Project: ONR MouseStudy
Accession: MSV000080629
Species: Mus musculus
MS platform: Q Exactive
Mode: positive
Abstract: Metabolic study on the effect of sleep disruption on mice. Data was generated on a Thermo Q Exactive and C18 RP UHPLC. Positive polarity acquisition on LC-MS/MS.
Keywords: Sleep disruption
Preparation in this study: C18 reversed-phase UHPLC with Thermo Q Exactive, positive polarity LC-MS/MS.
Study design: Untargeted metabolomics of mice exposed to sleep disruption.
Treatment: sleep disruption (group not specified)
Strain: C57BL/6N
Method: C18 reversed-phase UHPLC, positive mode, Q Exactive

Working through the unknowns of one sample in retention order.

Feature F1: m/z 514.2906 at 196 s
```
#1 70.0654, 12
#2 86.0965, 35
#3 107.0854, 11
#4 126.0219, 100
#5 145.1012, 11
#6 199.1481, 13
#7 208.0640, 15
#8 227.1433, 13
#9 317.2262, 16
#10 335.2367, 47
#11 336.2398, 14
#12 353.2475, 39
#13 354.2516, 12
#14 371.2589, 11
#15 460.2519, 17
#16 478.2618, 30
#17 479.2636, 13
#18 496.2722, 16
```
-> Fragments with one fitting formula: 145.1012 C11H13+, 107.0854 C8H11+, 86.0965 C5H12N+, 70.0654 C4H8N+. Commonly read as 86.0965 (leucine or isoleucine immonium), though other structures fit. Ranked ion formulas (unconfirmed): C28H40N3O6+, score 0.08. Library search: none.

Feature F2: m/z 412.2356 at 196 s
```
#1 67.0546, 38 "C5H7+"
#2 70.0654, 24
#3 71.0859, 29 "C5H11+"
#4 81.0700, 71 "C6H9+"
#5 95.0855, 67 "C7H11+"
#6 99.0804, 38 "C6H11O+"
#7 107.0856, 20 "C8H11+"
#8 109.1012, 28 "C8H13+"
#9 135.1166, 20 "C10H15+"
#10 151.1119, 24 "C10H15O+"
#11 161.1325, 24 "C12H17+"
#12 179.1434, 22 "C12H19O+"
#13 277.2156, 59
#14 278.2202, 18
#15 279.2314, 100
#16 280.2357, 30
#17 393.2245, 25
#18 412.2361, 42 "precursor"
```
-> Composition C18H38NO7S+; not identified further. Estimated probability 0.90.

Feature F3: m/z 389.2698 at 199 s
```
#1 81.0700, 19 "C6H9+"
#2 86.0601, 24
#3 93.0699, 18 "C7H9+"
#4 95.0855, 27 "C7H11+"
#5 104.0706, 100
#6 105.0700, 14 "C8H9+"
#7 107.0857, 16 "C8H11+"
#8 109.1011, 17 "C8H13+"
#9 119.0856, 16 "C9H11+"
#10 121.1012, 22 "C9H13+"
#11 133.1012, 15
#12 147.1167, 16 "C11H15+"
#13 159.1169, 24 "C12H15+"
#14 161.1325, 15 "C12H17+"
#15 173.1326, 14 "C13H17+"
#16 353.2467, 40 "C24H33O2+ (2 H2O lost)"
#17 371.2572, 45 "C24H35O3+ (H2O lost)"
#18 372.2613, 17
```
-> Best ion formula, uncertain: C24H37O4+. Estimated probability 0.74.

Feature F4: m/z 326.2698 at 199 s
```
#1 69.0701, 11 "C5H9+"
#2 81.0701, 21 "C6H9+"
#3 82.0653, 18 "C5H8N+"
#4 83.0857, 11 "C6H11+"
#5 93.0700, 16 "C7H9+"
#6 95.0856, 17 "C7H11+"
#7 97.1012, 12 "C7H13+"
#8 107.0857, 12 "C8H11+"
#9 109.1008, 9 "C8H13+"
#10 119.0854, 9 "C9H11+"
#11 121.1011, 11 "C9H13+"
#12 123.0801, 9 "C8H11O+"
#13 131.0854, 9 "C10H11+ (C9H25NO3 lost)"
#14 133.1010, 11
#15 202.0837, 100
#16 291.1949, 15
#17 308.2578, 40 "C19H34NO2+ (H2O lost)"
#18 309.2601, 9
```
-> Best ion formula, uncertain: C19H36NO3+. Estimated probability 0.54.

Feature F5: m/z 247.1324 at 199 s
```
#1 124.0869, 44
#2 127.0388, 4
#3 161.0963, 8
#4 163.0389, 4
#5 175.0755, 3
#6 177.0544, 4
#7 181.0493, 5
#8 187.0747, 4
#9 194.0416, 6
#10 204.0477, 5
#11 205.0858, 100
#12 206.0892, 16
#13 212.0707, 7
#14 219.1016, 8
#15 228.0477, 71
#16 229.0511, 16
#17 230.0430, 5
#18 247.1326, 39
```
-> Composition C15H19O3+; not identified further.

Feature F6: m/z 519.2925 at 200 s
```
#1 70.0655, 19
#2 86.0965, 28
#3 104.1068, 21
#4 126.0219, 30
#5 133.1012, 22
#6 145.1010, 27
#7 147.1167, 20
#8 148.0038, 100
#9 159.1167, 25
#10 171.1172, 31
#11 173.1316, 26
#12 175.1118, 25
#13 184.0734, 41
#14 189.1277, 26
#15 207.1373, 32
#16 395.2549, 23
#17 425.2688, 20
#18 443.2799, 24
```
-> Fragments with one fitting formula: 171.1172 C13H15+, 159.1167 C12H15+, 147.1167 C11H15+, 145.1010 C11H13+, 104.1068 C5H14NO+, 86.0965 C5H12N+, 70.0655 C4H8N+. Commonly read as 104.1068 (choline), 70.0655 (proline immonium), though other structures fit. Formula: undetermined. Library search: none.

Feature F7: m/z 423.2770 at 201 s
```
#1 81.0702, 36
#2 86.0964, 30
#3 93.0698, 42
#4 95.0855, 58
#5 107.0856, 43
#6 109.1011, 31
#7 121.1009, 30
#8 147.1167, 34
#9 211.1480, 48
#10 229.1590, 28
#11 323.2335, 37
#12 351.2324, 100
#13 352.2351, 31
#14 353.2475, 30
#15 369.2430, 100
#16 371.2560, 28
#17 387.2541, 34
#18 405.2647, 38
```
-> Fragments with one fitting formula: 147.1167 C11H15+, 121.1009 C9H13+, 109.1011 C8H13+, 107.0856 C8H11+, 95.0855 C7H11+, 93.0698 C7H9+, 86.0964 C5H12N+, 81.0702 C6H9+. Commonly read as 86.0964 (leucine or isoleucine immonium), though other structures fit. Ranked ion formulas (unconfirmed): C25H35N4O2+, score 0.10. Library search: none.

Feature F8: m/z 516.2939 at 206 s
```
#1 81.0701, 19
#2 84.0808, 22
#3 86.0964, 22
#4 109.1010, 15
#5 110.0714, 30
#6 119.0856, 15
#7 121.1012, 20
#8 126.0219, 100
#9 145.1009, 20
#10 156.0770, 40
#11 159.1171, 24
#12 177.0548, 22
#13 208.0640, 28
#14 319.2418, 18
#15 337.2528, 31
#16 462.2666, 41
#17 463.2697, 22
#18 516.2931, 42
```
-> Fragments with one fitting formula: 159.1171 C12H15+, 145.1009 C11H13+, 121.1012 C9H13+, 119.0856 C9H11+, 109.1010 C8H13+, 86.0964 C5H12N+, 84.0808 C5H10N+, 81.0701 C6H9+. Commonly read as 86.0964 (leucine or isoleucine immonium), 84.0808 (lysine or pipecolate immonium), though other structures fit. Formula: undetermined. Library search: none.

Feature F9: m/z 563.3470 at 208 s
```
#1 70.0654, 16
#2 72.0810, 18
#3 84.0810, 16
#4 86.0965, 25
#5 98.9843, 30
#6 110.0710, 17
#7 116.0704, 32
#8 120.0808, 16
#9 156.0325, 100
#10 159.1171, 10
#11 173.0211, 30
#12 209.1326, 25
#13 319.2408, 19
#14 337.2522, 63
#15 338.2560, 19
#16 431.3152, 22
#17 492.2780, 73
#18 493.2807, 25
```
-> Fragments with one fitting formula: 159.1171 C12H15+, 120.0808 C8H10N+, 116.0704 C5H10NO2+, 86.0965 C5H12N+, 84.0810 C5H10N+, 72.0810 C4H10N+, 70.0654 C4H8N+. Commonly read as 120.0808 (phenylalanine immonium), 86.0965 (leucine or isoleucine immonium), 84.0810 (lysine or pipecolate immonium), though other structures fit. Formula: undetermined. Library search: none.

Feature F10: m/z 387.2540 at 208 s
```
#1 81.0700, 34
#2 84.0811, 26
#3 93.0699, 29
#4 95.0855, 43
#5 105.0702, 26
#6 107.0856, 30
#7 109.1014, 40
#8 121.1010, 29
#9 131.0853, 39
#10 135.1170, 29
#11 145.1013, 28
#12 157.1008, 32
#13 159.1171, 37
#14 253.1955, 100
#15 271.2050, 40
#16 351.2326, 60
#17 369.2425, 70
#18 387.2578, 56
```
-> Precursor loses H2O to 369.2425, 2 H2O to 351.2326. Fragments with one fitting formula: 159.1171 C12H15+, 157.1008 C12H13+, 145.1013 C11H13+, 135.1170 C10H15+, 131.0853 C10H11+, 121.1010 C9H13+, 109.1014 C8H13+, 107.0856 C8H11+, 105.0702 C8H9+, 95.0855 C7H11+, 93.0699 C7H9+, 84.0811 C5H10N+, 81.0700 C6H9+. Commonly read as 84.0811 (lysine or pipecolate immonium), though other structures fit. Formula: undetermined. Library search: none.

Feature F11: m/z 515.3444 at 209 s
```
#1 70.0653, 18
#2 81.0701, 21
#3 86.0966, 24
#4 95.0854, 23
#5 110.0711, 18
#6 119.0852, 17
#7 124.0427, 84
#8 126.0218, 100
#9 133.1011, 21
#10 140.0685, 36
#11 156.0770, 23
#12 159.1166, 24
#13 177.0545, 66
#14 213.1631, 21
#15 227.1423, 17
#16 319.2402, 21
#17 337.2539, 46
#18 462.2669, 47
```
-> Fragments with one fitting formula: 159.1166 C12H15+, 119.0852 C9H11+, 95.0854 C7H11+, 86.0966 C5H12N+, 81.0701 C6H9+, 70.0653 C4H8N+. Commonly read as 86.0966 (leucine or isoleucine immonium), 70.0653 (proline immonium), though other structures fit. Formula: undetermined. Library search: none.

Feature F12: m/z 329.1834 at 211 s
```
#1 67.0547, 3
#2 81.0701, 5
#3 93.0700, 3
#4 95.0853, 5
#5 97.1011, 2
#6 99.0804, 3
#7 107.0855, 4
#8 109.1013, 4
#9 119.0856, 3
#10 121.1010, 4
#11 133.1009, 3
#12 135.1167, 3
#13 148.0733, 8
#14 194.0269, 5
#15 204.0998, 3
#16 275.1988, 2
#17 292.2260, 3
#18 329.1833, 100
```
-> Fragments with one fitting formula: 135.1167 C10H15+, 121.1010 C9H13+, 119.0856 C9H11+, 109.1013 C8H13+, 107.0855 C8H11+, 97.1011 C7H13+, 95.0853 C7H11+, 93.0700 C7H9+, 81.0701 C6H9+, 67.0547 C5H7+. Formula: undetermined. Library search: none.

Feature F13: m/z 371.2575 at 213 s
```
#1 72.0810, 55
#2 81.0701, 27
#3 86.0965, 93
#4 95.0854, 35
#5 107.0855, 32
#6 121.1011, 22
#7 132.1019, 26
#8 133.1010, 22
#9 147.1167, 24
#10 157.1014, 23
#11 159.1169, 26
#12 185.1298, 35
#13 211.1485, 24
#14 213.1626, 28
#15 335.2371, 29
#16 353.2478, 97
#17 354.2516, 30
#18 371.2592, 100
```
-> Precursor loses H2O to 353.2478, 2 H2O to 335.2371. Fragments with one fitting formula: 159.1169 C12H15+, 157.1014 C12H13+, 147.1167 C11H15+, 121.1011 C9H13+, 107.0855 C8H11+, 95.0854 C7H11+, 86.0965 C5H12N+, 81.0701 C6H9+, 72.0810 C4H10N+. Commonly read as 86.0965 (leucine or isoleucine immonium), though other structures fit. Formula: undetermined. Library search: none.

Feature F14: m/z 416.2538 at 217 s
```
#1 72.0812, 9 "C4H10N+"
#2 81.0700, 14 "C6H9+"
#3 95.0852, 10 "C7H11+"
#4 105.0697, 8 "C8H9+"
#5 109.1012, 15 "C8H13+"
#6 110.0714, 11 "C5H8N3+"
#7 119.0858, 8 "C9H11+"
#8 123.0550, 13 "C6H7N2O+"
#9 133.1011, 8
#10 147.1166, 9 "C11H15+"
#11 152.0817, 10 "C7H10N3O+"
#12 159.1168, 11 "C12H15+"
#13 198.0872, 62 "C8H12N3O3+"
#14 219.1745, 100 "C15H23O+ (C8H11N3O3 lost)"
#15 220.1780, 14
#16 335.2191, 10 "C18H29N3O3+•"
#17 397.3088, 8
#18 416.2491, 10
```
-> Ion C23H34N3O4+, likely [M+H]+ of C23H33N3O4; structure open. Estimated probability 0.78.
Chance of each structure for C23H33N3O4 [M+H]+: CC(=O)NC(Cc1cncn1Cc1cc(C(C)(C)C)c(O)c(C(C)(C)C)c1)C(=O)O (in silico), p=0.11; CC(=O)NC(Cc1cn(Cc2cc(C(C)(C)C)c(O)c(C(C)(C)C)c2)cn1)C(=O)O (in silico), p=0.04; not listed, p=0.85

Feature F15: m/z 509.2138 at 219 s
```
#1 81.0702, 10 "C6H9+"
#2 95.0854, 9 "C7H11+"
#3 100.0756, 92
#4 101.0792, 7
#5 107.0855, 7 "C8H11+"
#6 109.1010, 7 "C8H13+"
#7 118.0862, 21
#8 119.0854, 7 "C9H11+"
#9 145.1012, 9 "C11H13+"
#10 147.1166, 8 "C11H15+"
#11 157.1014, 8 "C12H13+"
#12 184.0734, 28 "C9H12O4+•"
#13 411.2504, 100 "C24H36NaO4+ (H2O4S lost)"
#14 412.2541, 31
#15 429.2608, 58 "C24H38NaO5+ (SO3 lost)"
#16 430.2666, 13
#17 454.3290, 7
#18 472.3399, 11
```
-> Ion C24H38NaO8S+, likely [M+Na]+ of C24H38O8S; structure open. A better scan would help confirm this. Estimated probability 0.79.
Chance of each structure for C24H38O8S [M+Na]+: CC(CCC(=O)O)C1CCC2C3C(O)CC4CC(OS(=O)(=O)O)CCC4(C)C3CC(=O)C12C (in silico), p=0.09; CC(CCC(=O)O)C1CCC2C3C(OS(=O)(=O)O)CC4CC(=O)CCC4(C)C3CC(O)C12C, p=0.09; not listed, p=0.82

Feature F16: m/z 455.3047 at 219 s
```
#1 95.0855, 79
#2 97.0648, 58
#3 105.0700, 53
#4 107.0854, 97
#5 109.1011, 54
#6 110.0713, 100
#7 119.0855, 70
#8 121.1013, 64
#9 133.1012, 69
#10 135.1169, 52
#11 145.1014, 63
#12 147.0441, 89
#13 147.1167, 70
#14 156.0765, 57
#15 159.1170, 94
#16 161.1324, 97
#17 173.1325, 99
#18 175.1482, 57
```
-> Fragments with one fitting formula: 173.1325 C13H17+, 161.1324 C12H17+, 159.1170 C12H15+, 147.1167 C11H15+, 145.1014 C11H13+, 135.1169 C10H15+, 121.1013 C9H13+, 119.0855 C9H11+, 109.1011 C8H13+, 107.0854 C8H11+, 105.0700 C8H9+, 95.0855 C7H11+. Formula: undetermined. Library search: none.

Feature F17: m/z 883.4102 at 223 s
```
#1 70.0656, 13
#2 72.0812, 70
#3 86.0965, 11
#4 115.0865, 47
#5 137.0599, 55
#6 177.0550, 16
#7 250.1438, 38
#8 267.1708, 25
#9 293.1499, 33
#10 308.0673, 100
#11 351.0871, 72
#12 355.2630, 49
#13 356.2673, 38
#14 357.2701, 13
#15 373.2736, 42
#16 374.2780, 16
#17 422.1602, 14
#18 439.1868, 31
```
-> Fragments with one fitting formula: 115.0865 C5H11N2O+, 86.0965 C5H12N+, 72.0812 C4H10N+, 70.0656 C4H8N+. Formula: undetermined. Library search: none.

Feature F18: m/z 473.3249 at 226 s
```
#1 81.0701, 55 "C6H9+"
#2 95.0856, 100 "C7H11+"
#3 105.0699, 51 "C8H9+"
#4 107.0856, 68 "C8H11+"
#5 109.1013, 55 "C8H13+"
#6 119.0856, 79 "C9H11+"
#7 121.1012, 68 "C9H13+"
#8 133.1012, 73
#9 140.0682, 85
#10 145.1012, 72 "C11H13+"
#11 147.1168, 60 "C11H15+"
#12 149.0961, 53 "C10H13O+"
#13 159.1170, 80 "C12H15+"
#14 161.1325, 74 "C12H17+"
#15 173.1324, 75 "C13H17+"
#16 175.1481, 59 "C13H19+"
#17 187.1483, 74 "C14H19+"
#18 473.3262, 70 "precursor"
```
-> Best ion formula, uncertain: C29H45O5+. Estimated probability 0.78.

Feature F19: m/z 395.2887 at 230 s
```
#1 67.0546, 9 "C5H7+"
#2 70.0655, 100 "C4H8N+"
#3 81.0700, 11 "C6H9+"
#4 87.0917, 45 "C4H11N2+"
#5 88.0758, 14 "C4H10NO+"
#6 109.1011, 6 "C8H13+"
#7 147.0805, 7 "C10H11O+"
#8 151.0753, 6 "C9H11O2+"
#9 163.0754, 7 "C10H11O2+"
#10 175.0754, 6 "C11H11O2+"
#11 245.1897, 9 "C17H25O+ (C5H14N2O3 lost)"
#12 330.2424, 18 "C21H32NO2+ (CH7NO2 lost)"
#13 331.2461, 5
#14 359.2692, 31 "C22H35N2O2+ (2 H2O lost)"
#15 360.2692, 7
#16 377.2798, 46 "C22H37N2O3+ (H2O lost)"
#17 378.2836, 12
#18 395.2911, 20 "precursor"
```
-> Ion C22H39N2O4+, likely [M+H]+ of C22H38N2O4; structure open. Estimated probability 0.84.

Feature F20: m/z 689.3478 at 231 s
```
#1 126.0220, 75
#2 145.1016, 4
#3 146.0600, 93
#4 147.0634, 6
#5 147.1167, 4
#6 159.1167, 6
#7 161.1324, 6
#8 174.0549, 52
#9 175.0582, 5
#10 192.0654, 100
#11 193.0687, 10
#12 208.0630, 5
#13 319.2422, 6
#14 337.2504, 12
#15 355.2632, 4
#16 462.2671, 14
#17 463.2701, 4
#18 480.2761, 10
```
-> Fragments with one fitting formula: 161.1324 C12H17+, 159.1167 C12H15+. Formula: undetermined. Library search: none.

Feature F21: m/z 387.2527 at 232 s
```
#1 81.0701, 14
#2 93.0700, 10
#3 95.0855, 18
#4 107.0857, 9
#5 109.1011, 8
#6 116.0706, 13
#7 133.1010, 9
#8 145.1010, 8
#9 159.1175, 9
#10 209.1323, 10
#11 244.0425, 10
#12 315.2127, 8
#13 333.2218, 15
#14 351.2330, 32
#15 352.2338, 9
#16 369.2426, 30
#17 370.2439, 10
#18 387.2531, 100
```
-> Precursor loses H2O to 369.2426, 2 H2O to 351.2330, 3 H2O to 333.2218. Fragments with one fitting formula: 159.1175 C12H15+, 145.1010 C11H13+, 116.0706 C5H10NO2+, 109.1011 C8H13+, 107.0857 C8H11+, 95.0855 C7H11+, 93.0700 C7H9+, 81.0701 C6H9+. Formula: undetermined. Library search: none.

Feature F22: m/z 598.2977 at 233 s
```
#1 120.0807, 100 "C8H10N+"
#2 121.0843, 7
#3 126.0220, 12
#4 130.0652, 17 "C9H8N+"
#5 159.0916, 19 "C10H11N2+"
#6 166.0862, 12 "C9H12NO2+"
#7 170.0597, 7 "C11H8NO+"
#8 186.1276, 18 "C13H16N+"
#9 187.0867, 16 "C11H11N2O+"
#10 213.1388, 10 "C14H17N2+"
#11 241.1335, 34 "C15H17N2O+"
#12 242.1367, 8
#13 258.1597, 57 "C15H20N3O+"
#14 259.1635, 8
#15 286.1542, 21 "C16H20N3O2+"
#16 313.1537, 42 "C18H21N2O3+"
#17 464.2832, 18
#18 465.2863, 7
```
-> Best ion formula, uncertain: C29H40N7O7+. Estimated probability 0.52.

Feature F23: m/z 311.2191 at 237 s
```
#1 69.0701, 4 "C5H9+"
#2 71.0857, 3 "C5H11+"
#3 81.0701, 5 "C6H9+"
#4 83.0857, 3 "C6H11+"
#5 93.0699, 4 "C7H9+"
#6 95.0854, 6 "C7H11+"
#7 105.0698, 4 "C8H9+"
#8 107.0854, 5 "C8H11+"
#9 121.1011, 4 "C9H13+ (C7H19NaO4 lost)"
#10 125.0832, 3
#11 133.1012, 3
#12 135.1167, 3 "C10H15+ (C6H17NaO4 lost)"
#13 156.0119, 3
#14 275.2007, 6
#15 277.1560, 5
#16 289.1656, 4
#17 293.2090, 4 "C16H30NaO3+ (H2O lost)"
#18 311.2184, 100 "precursor"
```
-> Ion C16H32NaO4+, likely [M+Na]+ of C16H32O4; structure open. Class: Fatty Acyls. Estimated probability 0.77.

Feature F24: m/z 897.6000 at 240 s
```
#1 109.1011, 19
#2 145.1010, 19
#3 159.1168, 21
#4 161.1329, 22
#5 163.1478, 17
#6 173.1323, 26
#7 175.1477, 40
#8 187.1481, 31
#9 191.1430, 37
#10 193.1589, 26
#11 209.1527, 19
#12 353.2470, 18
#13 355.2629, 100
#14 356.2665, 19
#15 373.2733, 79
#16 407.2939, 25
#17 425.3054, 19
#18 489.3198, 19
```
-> Fragments with one fitting formula: 173.1323 C13H17+, 163.1478 C12H19+, 161.1329 C12H17+, 159.1168 C12H15+, 145.1010 C11H13+, 109.1011 C8H13+. Formula: undetermined. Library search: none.

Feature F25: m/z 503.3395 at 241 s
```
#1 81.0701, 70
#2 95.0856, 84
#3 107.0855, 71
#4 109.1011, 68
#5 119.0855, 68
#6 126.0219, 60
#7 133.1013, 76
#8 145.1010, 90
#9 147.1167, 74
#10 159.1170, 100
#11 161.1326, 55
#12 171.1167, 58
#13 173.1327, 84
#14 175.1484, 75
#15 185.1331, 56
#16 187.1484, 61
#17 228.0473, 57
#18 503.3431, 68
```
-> Fragments with one fitting formula: 173.1327 C13H17+, 171.1167 C13H15+, 161.1326 C12H17+, 159.1170 C12H15+, 147.1167 C11H15+, 145.1010 C11H13+, 119.0855 C9H11+, 109.1011 C8H13+, 107.0855 C8H11+, 95.0856 C7H11+, 81.0701 C6H9+. Formula: undetermined. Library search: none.
